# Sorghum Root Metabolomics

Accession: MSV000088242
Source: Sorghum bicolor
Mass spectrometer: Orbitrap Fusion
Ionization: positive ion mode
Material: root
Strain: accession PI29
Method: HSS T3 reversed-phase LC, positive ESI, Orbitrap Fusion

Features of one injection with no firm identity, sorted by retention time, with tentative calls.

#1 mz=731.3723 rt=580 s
Main peaks (25-100%): 373.1500. Other peaks (0-25%): 87.0544 143.1172 158.0914 171.1116 186.0862 217.1534 231.1116 [C13H15N2O2+] 257.1257 259.1067 [C14H15N2O3+] 262.1182 328.1288 [C18H14N7+] 345.1541 399.1646 416.1916 [C20H26N5O5+] 444.1869.
Result: Likely formula C34H50N8O10 ([M+H]+, ion C34H51N8O10+). Confidence 0.75.
Possible structures for C34H50N8O10 [M+H]+ (probability): CC(NC(=O)C(C)NC(=O)C(CC(N)=O)NC(=O)C(Cc1ccccc1)NC(=O)C1CCC(=O)N1)C(=O)NC(C(=O)NC(C(=O)O)C(C)C)C(C)C (in silico) (0.11); other (0.89)

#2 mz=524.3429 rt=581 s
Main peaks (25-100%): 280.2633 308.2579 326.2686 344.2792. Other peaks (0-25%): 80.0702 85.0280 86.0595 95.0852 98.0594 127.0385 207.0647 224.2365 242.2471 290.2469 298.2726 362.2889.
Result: Likely formula C25H49NO10 ([M+H]+, ion C25H50NO10+).

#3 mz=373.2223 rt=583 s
Main peaks (25-100%): 109.1005 [C8H13+] 135.1162 [C10H15+] 175.1476 [C13H19+] 193.1581 [C13H21O+]. Other peaks (0-25%): 81.0694 [C6H9+] 83.0486 95.0850 [C7H11+] 107.0849 [C8H11+] 109.0642 [C7H9O+] 119.0849 [C9H11+] 121.1005 [C9H13+] 123.0798 [C8H11O+] 123.1162 [C9H15+] 133.1005 [C10H13+] 137.0955 [C9H13O+] 149.1319 [C11H17+] 151.1112 [C10H15O+] 151.1476 [C11H19+] 153.1267 [C10H17O+] 165.1631 [C12H21+] 201.0540 [C12H9O3+] 211.1687 [C13H23O2+].
Result: Likely formula C19H32O7 ([M+H]+, ion C19H33O7+). Class: Fatty Acyls. Confidence 0.97.
Possible structures for C19H32O7 [M+H]+ (probability): CC1=CC(=O)CC(C)(C)C1CCC(C)OC1OC(CO)C(O)C(O)C1O (0.12); other (0.88)

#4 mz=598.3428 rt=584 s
Main peaks (25-100%): 296.2575 [C18H34NO2+] 314.2684 [C18H36NO3+] 332.2792 350.2895 [C18H40NO5+]. Other peaks (0-25%): 81.0331 85.0279 [C4H5O2+] 90.0542 [C3H8NO2+] 99.0437 102.0547 109.0276 [C6H5O2+] 127.0383 [C6H7O3+] 145.0486 159.0284 278.2473 [C18H32NO+] 279.2317 314.2268 314.3122 338.2671 356.2795 374.2891 [C20H40NO5+] 392.3004 598.3428 [C27H52NO13+ (precursor)].
Result: Likely formula C27H51NO13 ([M+H]+, ion C27H52NO13+). Confidence 0.81.

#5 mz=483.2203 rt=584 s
Main peaks (25-100%): 303.1562 [C16H24NaO4+] 483.2204 [C22H36NaO10+ (precursor)]. Other peaks (0-25%): 303.1962 305.1716 [C16H26NaO4+].
Result: Likely formula C22H36O10 ([M+Na]+, ion C22H36NaO10+). A better scan would help confirm this. Confidence 0.91.

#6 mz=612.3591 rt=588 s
Main peaks (25-100%): 328.2841 [C19H38NO3+] 346.2948 364.3052 [C19H42NO5+]. Other peaks (0-25%): 81.0330 85.0278 [C4H5O2+] 86.0593 97.0277 104.0699 [C4H10NO2+] 109.0277 [C6H5O2+] 127.0383 [C6H7O3+] 142.0857 145.0488 187.0595 292.2629 [C19H34NO+] 310.2737 [C19H36NO2+] 370.2957 388.3055 406.3166 532.3447 550.3575 568.3690 612.3571 [C28H54NO13+ (precursor)].
Result: Likely formula C28H53NO13 ([M+H]+, ion C28H54NO13+). Confidence 0.86.

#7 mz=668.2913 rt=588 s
Main peaks (25-100%): 93.0693 [C7H9+] 119.0485 [C8H7O+] 137.0591 [C8H9O2+] 147.0435 [C9H7O2+] 165.0540 [C9H9O3+] 191.1424 [C13H19O+] 216.0650 [C12H10NO3+] 309.0966. Other peaks (0-25%): 88.0387 [C3H6NO2+] 109.0642 [C7H9O+] 121.0641 [C8H9O+] 121.1005 [C9H13+] 132.0285 [C4H6NO4+] 149.0956 [C10H13O+] 163.1475 [C12H19+] 164.0700 [C9H10NO2+] 173.1319 [C13H17+] 190.0857 [C11H12NO2+] 209.1530 [C13H21O2+] 234.0755 [C12H12NO4+] 252.0860 [C12H14NO5+] 291.0859 [C15H15O6+].
Result: Likely formula C32H45NO14 ([M+H]+, ion C32H46NO14+). Confidence 0.81.

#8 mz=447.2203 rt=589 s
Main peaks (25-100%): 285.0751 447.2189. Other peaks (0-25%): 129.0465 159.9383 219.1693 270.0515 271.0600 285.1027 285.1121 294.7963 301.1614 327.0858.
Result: The ion is C19H36NaO10+. This ion alone may not settle the call.

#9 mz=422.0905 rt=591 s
Main peaks (25-100%): 153.0179 [C7H5O4+] 208.0423 [C10H10NO2S+] 254.0476 [C11H12NO4S+]. Other peaks (0-25%): 109.0277 117.9956 142.9073 149.0053 [C8H5OS+] 152.0823 156.9953 164.8832 171.0281 176.0165 [C9H6NOS+] 177.0541 [C10H9O3+] 179.0701 181.0309 192.0474 208.0198 209.0265 [C10H9O3S+] 224.0719.
Result: Ion formula probably C19H20NO8S+. Confidence 0.53.

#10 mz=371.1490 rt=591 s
Main peaks (25-100%): 167.0698 [C9H11O3+] 187.0749 [C12H11O2+]. Other peaks (0-25%): 107.0489 [C7H7O+] 133.0645 [C9H9O+] 159.0805 [C11H11O+] 161.0598 [C10H9O2+] 175.0750 [C11H11O2+] 191.0701 [C11H11O3+] 199.0744 [C13H11O2+] 219.2293 221.0955 [C16H13O+] 233.0966 249.0910 250.0968 260.0824 261.0898 [C18H13O2+] 277.0853 [C18H13O3+ (C3H10O3 lost)] 278.0927 281.1170 [C18H17O3+ (C3H6O3 lost)] 289.0858 290.0930 311.0909 [C18H15O5+ (C3H8O lost)].
Result: Ion formula probably C21H23O6+. Confidence 0.88.
Possible structures for C21H24O7 [M+H-H2O]+ (probability): Simulanol, COc1cc(C2Oc3c(OC)cc(C=CCO)cc3C2CO)cc(OC)c1O (0.20); other (0.80)

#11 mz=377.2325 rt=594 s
Main peaks (25-100%): 153.0543 [C8H9O3+] 193.0858 [C11H13O3+]. Other peaks (0-25%): 81.0694 [C6H9+] 91.0536 [C7H7+] 95.0852 [C7H11+] 105.0691 [C8H9+] 119.0853 [C9H11+] 121.1008 [C9H13+] 123.0439 [C7H7O2+] 125.0592 [C7H9O2+] 131.0849 [C10H11+] 137.0593 [C8H9O2+] 139.0387 [C7H7O3+] 161.0594 [C10H9O2+] 163.0750 [C10H11O2+] 167.0697 [C9H11O3+] 169.0494 [C8H9O4+] 175.0754 [C11H11O2+] 177.0909 [C11H13O2+] 179.0702 [C10H11O3+] 191.0699 [C11H11O3+] 205.0853 [C12H13O3+].
Result: Likely formula C22H32O5 ([M+H]+, ion C22H33O5+). Confidence 0.79.

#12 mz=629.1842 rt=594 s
Main peaks (25-100%): 137.0591 [C8H9O2+] 161.0593 [C10H9O2+] 175.0748 [C11H11O2+] 251.1066 279.1016 289.0526 [C9H14NaO9+] 311.1274 [C19H19O4+]. Other peaks (0-25%): 86.0961 120.0806 184.0493 [C10H9NaO2+•] 187.0748 [C12H11O2+] 199.0751 [C13H11O2+] 247.0749 [C17H11O2+] 259.0758 287.0382 [C11H11O9+] 291.1009 [C19H15O3+] 292.1086 [C19H16O3+•] 295.1314 [C19H19O3+] 314.0892 323.1277 345.1081 [C20H18NaO4+] 492.4361.
Result: Likely formula C29H34O14 ([M+Na]+, ion C29H34NaO14+). Class: 2-arylbenzofuran flavonoids. Confidence 0.89.
Possible structures for C29H34O14 [M+Na]+ (probability): COc1cc(C2Oc3c(OC)cc(C=CCOC4OC(COC(=O)CC(=O)O)C(O)C(O)C4O)cc3C2CO)ccc1O (in silico) (0.14); other (0.86)

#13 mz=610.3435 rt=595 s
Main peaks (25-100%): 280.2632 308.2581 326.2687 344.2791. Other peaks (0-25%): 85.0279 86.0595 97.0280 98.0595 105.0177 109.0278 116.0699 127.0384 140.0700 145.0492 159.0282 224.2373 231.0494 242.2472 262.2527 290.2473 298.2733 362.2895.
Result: Ion formula probably C28H52NO13+.

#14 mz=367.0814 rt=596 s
Main peaks (25-100%): 263.0696 [C17H11O3+] 291.0646 [C18H11O4+ (C2H4O3 lost)] 306.0516 [C18H10O5+•] 321.0753 [C19H13O5+ (CH2O2 lost)] 335.0542 [C19H11O6+ (CH4O lost)] 349.0702. Other peaks (0-25%): 235.0748 [C16H11O2+] 248.0460 259.0385 276.0391 278.0562 289.0486 293.0823 307.0596 [C18H11O5+ (C2H4O2 lost)] 308.0685 317.0440 323.0923 324.0618 334.0470 339.0831 353.0644 [C19H13O7+ (CH2 lost)] 367.0801 [C20H15O7+ (precursor)].
Result: Likely formula C20H14O7 ([M+H]+, ion C20H15O7+). Confidence 0.90.

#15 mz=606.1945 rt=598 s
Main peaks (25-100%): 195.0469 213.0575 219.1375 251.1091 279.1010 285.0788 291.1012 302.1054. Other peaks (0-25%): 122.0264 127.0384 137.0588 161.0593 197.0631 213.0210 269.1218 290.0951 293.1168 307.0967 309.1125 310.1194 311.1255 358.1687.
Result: By mass alone: 127.0384 C6H7O3+.

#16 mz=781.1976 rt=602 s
Main peaks (25-100%): 153.0180 [C7H5O4+] 601.1385 [C25H29O17+]. Other peaks (0-25%): 134.1340 171.0282 177.0184 179.0340 [C9H7O4+] 191.0336 [C10H7O4+] 195.0275 219.0296 248.0762 261.0399 300.0219 315.0858 341.1029 367.0799 449.1265 [C18H25O13+] 493.1137 517.1158 [C21H25O15+] 559.1284 597.9087 662.7163.
Result: Ion formula probably C38H37O18+. Confidence 0.69.

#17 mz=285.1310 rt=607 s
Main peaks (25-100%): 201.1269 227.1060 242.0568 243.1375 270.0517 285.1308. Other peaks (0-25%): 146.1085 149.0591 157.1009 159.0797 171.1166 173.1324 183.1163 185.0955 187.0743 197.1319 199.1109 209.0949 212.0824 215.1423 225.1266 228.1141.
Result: The ion is C12H22NaO6+. This ion alone may not settle the call.

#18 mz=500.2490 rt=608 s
Main peaks (25-100%): 227.1060 [C15H15O2+] 243.1375 [C16H19O2+] 285.1483. Other peaks (0-25%): 123.0795 [C8H11O+] 135.0797 [C9H11O+] 149.0591 [C9H9O2+] 159.0809 171.1168 187.0750 [C12H11O2+] 197.1327 201.0909 201.1277 215.1422 [C15H19O+] 225.1260 [C16H17O+] 245.1166 257.1538 281.9835.
Result: Likely formula C24H34O10 ([M+NH4]+, ion C24H38NO10+). Confidence 0.77.

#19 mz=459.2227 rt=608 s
Main peaks (25-100%): 109.1011 [C8H13+] 119.0854 [C9H11+] 135.1168 [C10H15+] 175.1482 [C13H19+] 193.1587 [C13H21O+]. Other peaks (0-25%): 81.0699 85.0283 95.0854 [C7H11+] 107.0854 [C8H11+] 109.0647 121.1010 [C9H13+] 123.0804 [C8H11O+] 123.1168 [C9H15+] 127.0389 [C6H7O3+] 133.1011 [C10H13+] 137.0960 [C9H13O+] 149.1324 [C11H17+] 151.1117 [C10H15O+] 151.1481 [C11H19+] 153.1275 [C10H17O+] 165.1638 [C12H21+] 211.1692 [C13H23O2+].
Result: [M+H]+ of C22H34O10; a weak lead is CC1=CC(=O)CC(C)(C)C1CCC(C)OC1OC(COC(=O)CC(=O)O)C(O)C(O)C1O or something close to it. Class: Fatty Acyls. Confidence 0.69.
Possible structures for C22H34O10 [M+H]+ (probability): CC1=CC(=O)CC(C)(C)C1CCC(C)OC1OC(COC(=O)CC(=O)O)C(O)C(O)C1O (0.69); other (0.31)

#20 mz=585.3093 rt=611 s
Main peaks (25-100%): 203.1427 [C14H19O+] 285.0752 [C16H13O5+] 441.3356 [C29H45O3+]. Other peaks (0-25%): 90.9773 145.1009 [C11H13+] 159.1164 [C12H15+] 161.1309 [C12H17+] 175.1475 [C13H19+] 177.1639 [C13H21+] 187.1485 199.1476 [C15H19+] 205.1579 [C14H21O+] 217.1582 [C15H21O+] 223.1689 [C14H23O2+] 255.0651 281.1860 284.0682 347.0945 423.3257 459.3455 [C29H47O4+] 487.3397 [C30H47O5+ (H2O4S lost)] 567.1310.
Result: Ion formula probably C30H49O9S+. Confidence 0.54.

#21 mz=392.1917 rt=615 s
Main peaks (25-100%): 121.0642 [C8H9O+] 147.1162 [C11H15+] 175.1110 [C12H15O+] 189.1268 [C13H17O+] 199.1110 [C14H15O+] 217.1217 [C14H17O2+] 235.1324 [C14H19O3+]. Other peaks (0-25%): 93.0693 [C7H9+] 105.0694 [C8H9+] 107.0848 [C8H11+] 109.0641 [C7H9O+] 127.0747 [C7H11O2+] 133.1004 [C10H13+] 135.0798 [C9H11O+] 139.0746 [C8H11O2+] 157.1006 [C12H13+] 161.1315 [C12H17+] 165.1268 [C11H17O+] 171.1162 [C13H15+] 173.0956 [C12H13O+] 193.1217 [C12H17O2+] 207.1374 [C13H19O2+].
Result: [M+NH4]+ of C17H26O9; probably CC(CC=CCC(C)C(CC(=O)O)OC(=O)CC(=O)O)C(O)CC(=O)O or a near isomer. Confidence 0.73.
Possible structures for C17H26O9 [M+NH4]+ (probability): CC(CC=CCC(C)C(CC(=O)O)OC(=O)CC(=O)O)C(O)CC(=O)O (0.73); other (0.27)

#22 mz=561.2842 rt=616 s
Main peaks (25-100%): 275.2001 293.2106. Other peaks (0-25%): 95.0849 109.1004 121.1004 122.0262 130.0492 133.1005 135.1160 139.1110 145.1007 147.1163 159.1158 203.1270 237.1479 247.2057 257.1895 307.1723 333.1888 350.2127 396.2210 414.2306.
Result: Formula candidates: C26H45N2O9S+ (score 0.09, explains 91%). By mass alone: 159.1158 C12H15+, 147.1163 C11H15+, 145.1007 C11H13+, 139.1110 C9H15O+, 135.1160 C10H15+, 133.1005 C10H13+, 130.0492 C5H8NO3+, 121.1004 C9H13+, 109.1004 C8H13+, 95.0849 C7H11+.
